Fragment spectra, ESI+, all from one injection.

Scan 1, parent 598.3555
* Mz 70.065 Int 3
* Mz 101.072 Int 5 [C4H9N2O+]
* Mz 129.101 Int 5
* Mz 130.050 Int 5 [C5H8NO3+]
* Mz 147.075 Int 22
* Mz 227.099 Int 6 [C5H15N4O6+]
* Mz 244.129 Int 100 [C10H18N3O4+]
* Mz 245.134 Int 11
* Mz 311.171 Int 5
* Mz 440.247 Int 3
-> Likely formula C27H47N7O8 ([M+H]+, ion C27H48N7O8+). A better scan would help confirm this. (p = 0.81). tR 3.6 min.

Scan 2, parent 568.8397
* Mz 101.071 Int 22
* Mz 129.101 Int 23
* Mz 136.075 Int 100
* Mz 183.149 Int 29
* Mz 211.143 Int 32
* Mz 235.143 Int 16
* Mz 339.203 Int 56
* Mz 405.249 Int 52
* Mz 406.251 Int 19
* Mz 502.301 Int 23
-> Small ions: 101.071 C4H9N2O+. No confident formula. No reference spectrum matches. tR 4.4 min.

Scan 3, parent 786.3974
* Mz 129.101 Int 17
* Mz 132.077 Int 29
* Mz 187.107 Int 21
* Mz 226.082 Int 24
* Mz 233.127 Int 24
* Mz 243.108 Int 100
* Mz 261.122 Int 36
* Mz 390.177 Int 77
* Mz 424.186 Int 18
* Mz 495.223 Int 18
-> No confident formula. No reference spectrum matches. tR 4.1 min.

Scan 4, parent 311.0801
* Mz 92.049 Int 9 [C6H6N+ (piece *c1ccc(N)cc1)]
* Mz 108.044 Int 37 [C6H6NO+]
* Mz 131.001 Int 7
* Mz 154.060 Int 12 [C6H8N3O2+ (piece *Nc1cc(OC)nc(OC)n1)]
* Mz 156.010 Int 44 [C4H4N4OS+•]
* Mz 156.076 Int 100 [C6H10N3O2+ (piece *Nc1cc(OC)nc(OC)n1)]
* Mz 157.078 Int 9
* Mz 230.078 Int 8
* Mz 245.104 Int 12 [C12H13N4O2+ (H2O2S lost)]
* Mz 311.078 Int 19 [precursor]
-> [M+H]+ of C12H14N4O4S, probably Sulfadimethoxine, COc1cc(NS(=O)(=O)c2ccc(N)cc2)nc(OC)n1. Likely class: Benzene and substituted derivatives. (p = 0.78). tR 4.4 min.
Possible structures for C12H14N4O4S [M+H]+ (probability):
- Sulfadimethoxine, COc1cc(NS(=O)(=O)c2ccc(N)cc2)nc(OC)n1: 78%
- sulphamoprine, COc1cc(OC)nc(NS(=O)(=O)c2ccc(N)cc2)n1: 9%
- Sulfadoxine, COc1ncnc(NS(=O)(=O)c2ccc(N)cc2)c1OC: 5%
- other: 8%

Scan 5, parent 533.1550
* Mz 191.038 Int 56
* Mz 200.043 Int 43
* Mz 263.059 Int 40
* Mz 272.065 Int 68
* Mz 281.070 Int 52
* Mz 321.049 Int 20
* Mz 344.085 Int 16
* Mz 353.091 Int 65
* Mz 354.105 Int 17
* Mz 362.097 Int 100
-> Neutral losses: C6H12O6 to 353.091. No confident formula. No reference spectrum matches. tR 0.3 min.

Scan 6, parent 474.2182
* Mz 86.097 Int 41 [C5H12N+]
* Mz 132.101 Int 100
* Mz 133.061 Int 14 [C4H9N2O3+]
* Mz 133.103 Int 6
* Mz 145.048 Int 8
* Mz 163.058 Int 5
* Mz 191.039 Int 14
* Mz 200.042 Int 14
* Mz 261.025 Int 7 [C9H9O9+]
* Mz 293.066 Int 5
-> Ion formula probably C19H32N5O9+. A better scan would help confirm this. (p = 0.65). tR 0.4 min.

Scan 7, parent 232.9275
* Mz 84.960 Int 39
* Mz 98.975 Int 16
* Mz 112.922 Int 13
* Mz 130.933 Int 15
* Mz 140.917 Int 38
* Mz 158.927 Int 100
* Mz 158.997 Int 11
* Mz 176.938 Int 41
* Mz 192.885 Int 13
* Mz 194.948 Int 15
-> Likely inorganic or metal-containing ion. (p = 0.80). tR 0.2 min.

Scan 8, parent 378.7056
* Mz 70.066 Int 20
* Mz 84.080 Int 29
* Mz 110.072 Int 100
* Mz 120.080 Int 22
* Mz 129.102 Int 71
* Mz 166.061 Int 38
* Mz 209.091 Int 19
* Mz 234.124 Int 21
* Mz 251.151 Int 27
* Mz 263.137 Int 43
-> Small ions: 84.080 C5H10N+, 70.066 C4H8N+. Possible markers: 84.080 (lysine or pipecolate immonium), 70.066 (proline immonium). No confident formula. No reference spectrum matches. tR 3.3 min.

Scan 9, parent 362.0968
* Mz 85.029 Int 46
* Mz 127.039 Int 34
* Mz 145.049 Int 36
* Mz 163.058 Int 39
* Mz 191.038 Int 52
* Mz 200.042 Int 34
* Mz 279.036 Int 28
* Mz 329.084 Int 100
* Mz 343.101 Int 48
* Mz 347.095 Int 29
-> Small ions: 127.039 C6H7O3+, 85.029 C4H5O2+. No confident formula. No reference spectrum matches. tR 0.4 min.

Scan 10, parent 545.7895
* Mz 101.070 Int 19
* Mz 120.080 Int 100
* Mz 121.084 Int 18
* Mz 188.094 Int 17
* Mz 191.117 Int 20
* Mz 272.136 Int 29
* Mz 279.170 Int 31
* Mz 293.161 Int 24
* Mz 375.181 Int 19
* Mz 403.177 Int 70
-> Small ions: 120.080 C8H10N+, 101.070 C4H9N2O+. Possible markers: 120.080 (phenylalanine immonium). No confident formula. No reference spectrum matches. tR 4.4 min.

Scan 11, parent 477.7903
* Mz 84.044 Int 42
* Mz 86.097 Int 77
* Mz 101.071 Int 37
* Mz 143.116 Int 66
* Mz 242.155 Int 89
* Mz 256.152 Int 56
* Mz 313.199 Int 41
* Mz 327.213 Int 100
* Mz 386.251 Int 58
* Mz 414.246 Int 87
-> Small ions: 101.071 C4H9N2O+, 86.097 C5H12N+, 84.044 C4H6NO+. Possible markers: 86.097 (leucine or isoleucine immonium), 84.044 (glutamate or glutamine fragment). No confident formula. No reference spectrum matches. tR 3.8 min.

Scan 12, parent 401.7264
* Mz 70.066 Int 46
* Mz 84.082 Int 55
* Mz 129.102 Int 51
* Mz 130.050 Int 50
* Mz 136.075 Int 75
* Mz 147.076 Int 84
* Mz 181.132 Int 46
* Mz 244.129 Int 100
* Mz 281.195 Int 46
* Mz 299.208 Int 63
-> Small ions: 147.076 C5H11N2O3+, 130.050 C5H8NO3+, 84.082 C5H10N+. Possible markers: 84.082 (lysine or pipecolate immonium). No confident formula. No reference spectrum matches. tR 3.0 min.

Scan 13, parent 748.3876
* Mz 136.074 Int 50
* Mz 169.132 Int 54
* Mz 181.096 Int 36 [C7H11N5O+•]
* Mz 197.128 Int 48 [C10H17N2O2+]
* Mz 231.168 Int 24
* Mz 292.128 Int 60 [C14H18N3O4+]
* Mz 328.223 Int 100
* Mz 329.225 Int 25
* Mz 421.170 Int 40
* Mz 457.265 Int 33
-> Tentatively CC(C)CC(NC(=O)C(NC(=O)C1CCCN1C(=O)C(CCC(=O)O)NC(=O)C(CCC(N)=O)NC(=O)C(N)Cc1ccc(O)cc1)C(C)C)C(=O)O or a related isomer (C35H53N7O11, [M+H]+). Likely class: Carboxylic acids and derivatives. (p = 0.52). tR 3.8 min.
Possible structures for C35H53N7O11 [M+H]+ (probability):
- CC(C)CC(NC(=O)C(NC(=O)C1CCCN1C(=O)C(CCC(=O)O)NC(=O)C(CCC(N)=O)NC(=O)C(N)Cc1ccc(O)cc1)C(C)C)C(=O)O: 37%
- other: 63%

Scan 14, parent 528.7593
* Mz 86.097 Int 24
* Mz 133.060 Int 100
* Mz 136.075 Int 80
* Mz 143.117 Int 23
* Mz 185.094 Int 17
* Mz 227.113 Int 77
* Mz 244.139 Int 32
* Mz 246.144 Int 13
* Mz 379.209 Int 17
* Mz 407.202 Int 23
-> Small ions: 86.097 C5H12N+. Possible markers: 86.097 (leucine or isoleucine immonium). No confident formula. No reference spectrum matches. tR 3.4 min.

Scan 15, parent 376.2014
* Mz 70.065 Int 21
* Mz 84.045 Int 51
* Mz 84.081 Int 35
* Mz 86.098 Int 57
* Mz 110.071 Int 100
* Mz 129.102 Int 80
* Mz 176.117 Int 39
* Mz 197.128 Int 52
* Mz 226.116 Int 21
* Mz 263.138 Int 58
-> Small ions: 110.071 C5H8N3+, 84.081 C5H10N+, 84.045 C4H6NO+, 70.065 C4H8N+. Possible markers: 110.071 (histidine immonium), 84.081 (lysine or pipecolate immonium), 84.045 (glutamate or glutamine fragment). No confident formula. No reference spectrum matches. tR 3.7 min.

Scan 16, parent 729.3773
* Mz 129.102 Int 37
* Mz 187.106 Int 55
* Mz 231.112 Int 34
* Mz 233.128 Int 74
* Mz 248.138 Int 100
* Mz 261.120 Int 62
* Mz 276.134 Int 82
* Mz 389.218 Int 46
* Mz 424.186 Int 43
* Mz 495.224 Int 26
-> No confident formula. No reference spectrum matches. tR 4.1 min.

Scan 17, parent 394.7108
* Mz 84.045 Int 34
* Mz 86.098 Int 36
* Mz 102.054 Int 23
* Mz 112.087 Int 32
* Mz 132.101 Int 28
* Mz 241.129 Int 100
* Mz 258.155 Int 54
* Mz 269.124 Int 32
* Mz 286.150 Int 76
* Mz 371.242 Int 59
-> Small ions: 84.045 C4H6NO+. Possible markers: 84.045 (glutamate or glutamine fragment). No confident formula. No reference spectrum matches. tR 3.4 min.

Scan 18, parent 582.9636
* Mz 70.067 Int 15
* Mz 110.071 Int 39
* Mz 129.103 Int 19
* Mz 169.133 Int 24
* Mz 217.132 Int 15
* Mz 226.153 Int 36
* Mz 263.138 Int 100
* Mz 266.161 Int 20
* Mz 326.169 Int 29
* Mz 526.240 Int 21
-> Small ions: 129.103 C6H13N2O+. No confident formula. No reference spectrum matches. tR 4.1 min.

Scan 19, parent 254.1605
* Mz 70.066 Int 2
* Mz 98.060 Int 8 [C5H8NO+ (C6H12N4O lost)]
* Mz 122.095 Int 3
* Mz 125.070 Int 19 [C6H9N2O+ (C5H11N3O lost)]
* Mz 167.117 Int 23 [C9H15N2O+ (C2H5N3O lost)]
* Mz 168.121 Int 3
* Mz 194.129 Int 3
* Mz 195.112 Int 100 [C10H15N2O2+ (CH5N3 lost)]
* Mz 196.116 Int 9
* Mz 254.160 Int 9 [precursor]
-> Tentatively Verpacamide A, NC(N)=NCCCC1NC(=O)C2CCCN2C1=O or a related isomer (C11H19N5O2, [M+H]+). Likely class: Carboxylic acids and derivatives. (p = 0.68). tR 0.4 min.
Possible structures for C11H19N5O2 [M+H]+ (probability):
- Verpacamide A, NC(N)=NCCCC1NC(=O)C2CCCN2C1=O: 68%
- other: 32%

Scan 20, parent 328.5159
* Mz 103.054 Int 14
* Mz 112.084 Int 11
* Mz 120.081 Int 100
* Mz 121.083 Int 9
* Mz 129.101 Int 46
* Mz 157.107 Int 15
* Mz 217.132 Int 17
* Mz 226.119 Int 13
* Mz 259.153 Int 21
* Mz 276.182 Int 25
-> Small ions: 120.081 C8H10N+, 103.054 C8H7+. Possible markers: 120.081 (phenylalanine immonium). No confident formula. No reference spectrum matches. tR 3.6 min.

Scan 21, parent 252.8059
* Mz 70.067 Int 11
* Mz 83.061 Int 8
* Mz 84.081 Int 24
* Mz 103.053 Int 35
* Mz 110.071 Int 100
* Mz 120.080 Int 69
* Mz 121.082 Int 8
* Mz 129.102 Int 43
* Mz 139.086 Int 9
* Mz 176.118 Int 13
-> No confident formula. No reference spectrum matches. tR 3.3 min.

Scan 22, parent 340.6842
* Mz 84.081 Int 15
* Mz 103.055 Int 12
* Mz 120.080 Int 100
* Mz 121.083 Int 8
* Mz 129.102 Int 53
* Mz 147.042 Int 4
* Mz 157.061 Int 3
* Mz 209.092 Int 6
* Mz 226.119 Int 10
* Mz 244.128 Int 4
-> Small ions: 120.080 C8H10N+, 103.055 C8H7+, 84.081 C5H10N+. Possible markers: 120.080 (phenylalanine immonium). No confident formula. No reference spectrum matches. tR 3.2 min.

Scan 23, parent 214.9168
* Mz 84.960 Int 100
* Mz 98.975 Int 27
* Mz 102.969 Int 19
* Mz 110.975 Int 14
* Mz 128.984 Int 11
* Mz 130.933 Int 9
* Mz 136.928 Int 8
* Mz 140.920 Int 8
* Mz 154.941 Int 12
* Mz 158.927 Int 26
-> Likely inorganic or metal-containing ion. (p = 0.65). tR 0.2 min.

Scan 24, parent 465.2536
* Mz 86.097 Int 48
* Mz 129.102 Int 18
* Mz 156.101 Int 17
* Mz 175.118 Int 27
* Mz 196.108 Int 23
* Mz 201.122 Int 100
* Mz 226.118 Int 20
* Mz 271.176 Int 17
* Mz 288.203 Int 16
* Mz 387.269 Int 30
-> Small ions: 129.102 C6H13N2O+, 86.097 C5H12N+. Possible markers: 86.097 (leucine or isoleucine immonium). No confident formula. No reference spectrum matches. tR 4.0 min.

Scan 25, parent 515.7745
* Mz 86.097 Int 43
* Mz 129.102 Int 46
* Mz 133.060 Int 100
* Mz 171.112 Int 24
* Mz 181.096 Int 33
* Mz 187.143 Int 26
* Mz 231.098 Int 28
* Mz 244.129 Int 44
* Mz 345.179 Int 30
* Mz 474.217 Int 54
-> Small ions: 86.097 C5H12N+. Possible markers: 86.097 (leucine or isoleucine immonium). No confident formula. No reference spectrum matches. tR 3.5 min.

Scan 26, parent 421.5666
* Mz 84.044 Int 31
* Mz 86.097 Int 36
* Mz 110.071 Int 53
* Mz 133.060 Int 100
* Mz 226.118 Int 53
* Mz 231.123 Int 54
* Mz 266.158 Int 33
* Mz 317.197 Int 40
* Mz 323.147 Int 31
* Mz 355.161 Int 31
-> Small ions: 110.071 C5H8N3+, 86.097 C5H12N+, 84.044 C4H6NO+. Possible markers: 110.071 (histidine immonium), 86.097 (leucine or isoleucine immonium), 84.044 (glutamate or glutamine fragment). No confident formula. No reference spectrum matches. tR 3.4 min.

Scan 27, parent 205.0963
* Mz 117.057 Int 16 [C8H7N+•]
* Mz 118.065 Int 100 [C8H8N+ (C3H5NO2 lost)]
* Mz 130.066 Int 22
* Mz 132.079 Int 27
* Mz 142.065 Int 27 [C10H8N+ (CH5NO2 lost)]
* Mz 143.071 Int 46
* Mz 144.080 Int 46 [C10H10N+ (CH3NO2 lost)]
* Mz 146.058 Int 89
* Mz 170.060 Int 17 [C11H8NO+ (H2O + NH3 lost)]
* Mz 188.069 Int 21
-> Ion formula probably C11H13N2O2+. A better scan would help confirm this. (p = 0.67). tR 1.0 min.
Possible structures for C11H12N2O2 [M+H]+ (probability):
- Tryptophan, NC(Cc1c[nH]c2ccccc12)C(=O)O: 14%
- other: 86%

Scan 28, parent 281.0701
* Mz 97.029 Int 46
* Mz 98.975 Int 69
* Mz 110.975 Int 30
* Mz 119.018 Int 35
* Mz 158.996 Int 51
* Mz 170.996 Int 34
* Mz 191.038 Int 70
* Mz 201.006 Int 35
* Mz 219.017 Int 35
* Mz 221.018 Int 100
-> Reads as calcium adduct ion (CaC12H17O5+). (p = 0.57). tR 0.3 min.

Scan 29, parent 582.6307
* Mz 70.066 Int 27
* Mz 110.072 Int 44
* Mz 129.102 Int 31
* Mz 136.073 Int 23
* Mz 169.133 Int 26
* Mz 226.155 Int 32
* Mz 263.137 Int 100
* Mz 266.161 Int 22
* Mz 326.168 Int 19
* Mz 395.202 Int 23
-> Small ions: 70.066 C4H8N+. Possible markers: 70.066 (proline immonium). No confident formula. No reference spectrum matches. tR 4.1 min.

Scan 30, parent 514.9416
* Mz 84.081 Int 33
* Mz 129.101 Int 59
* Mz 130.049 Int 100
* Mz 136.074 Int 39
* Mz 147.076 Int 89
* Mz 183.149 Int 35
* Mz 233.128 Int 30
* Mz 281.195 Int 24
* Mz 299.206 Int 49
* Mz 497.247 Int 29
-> Small ions: 147.076 C5H11N2O3+, 130.049 C5H8NO3+, 84.081 C5H10N+. Possible markers: 84.081 (lysine or pipecolate immonium). No confident formula. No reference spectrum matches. tR 3.5 min.

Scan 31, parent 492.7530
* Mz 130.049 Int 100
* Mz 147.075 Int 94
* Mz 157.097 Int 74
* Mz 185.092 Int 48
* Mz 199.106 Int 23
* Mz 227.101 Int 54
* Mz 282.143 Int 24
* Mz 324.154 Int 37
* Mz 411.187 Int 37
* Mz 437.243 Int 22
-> Small ions: 130.049 C5H8NO3+. No confident formula. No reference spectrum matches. tR 3.3 min.

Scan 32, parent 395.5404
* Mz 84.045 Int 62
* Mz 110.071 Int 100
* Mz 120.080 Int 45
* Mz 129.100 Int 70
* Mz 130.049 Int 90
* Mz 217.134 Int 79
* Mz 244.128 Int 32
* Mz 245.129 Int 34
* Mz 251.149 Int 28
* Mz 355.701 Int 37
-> Small ions: 130.049 C5H8NO3+, 120.080 C8H10N+, 84.045 C4H6NO+. Possible markers: 120.080 (phenylalanine immonium), 84.045 (glutamate or glutamine fragment). No confident formula. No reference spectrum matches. tR 3.2 min.

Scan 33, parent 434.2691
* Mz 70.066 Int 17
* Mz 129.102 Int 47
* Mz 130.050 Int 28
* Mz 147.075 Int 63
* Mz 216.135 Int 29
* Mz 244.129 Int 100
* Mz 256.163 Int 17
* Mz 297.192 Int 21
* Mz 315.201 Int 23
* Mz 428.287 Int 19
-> Small ions: 130.050 C5H8NO3+, 70.066 C4H8N+. Possible markers: 70.066 (proline immonium). No confident formula. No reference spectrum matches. tR 3.5 min.

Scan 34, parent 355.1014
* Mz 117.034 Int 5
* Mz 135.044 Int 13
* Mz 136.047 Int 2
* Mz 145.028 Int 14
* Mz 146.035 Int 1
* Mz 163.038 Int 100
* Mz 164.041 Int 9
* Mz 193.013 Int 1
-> Ion formula probably C16H19O9+. This ion alone may not settle the call. tR 1.0 min.

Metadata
Source given for the study: food metagenome
Mass spectrometer: maXis
Sample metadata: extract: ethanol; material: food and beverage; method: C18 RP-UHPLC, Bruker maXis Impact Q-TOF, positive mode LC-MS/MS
Title: Global Foodomics dataset 3500
Tags: food
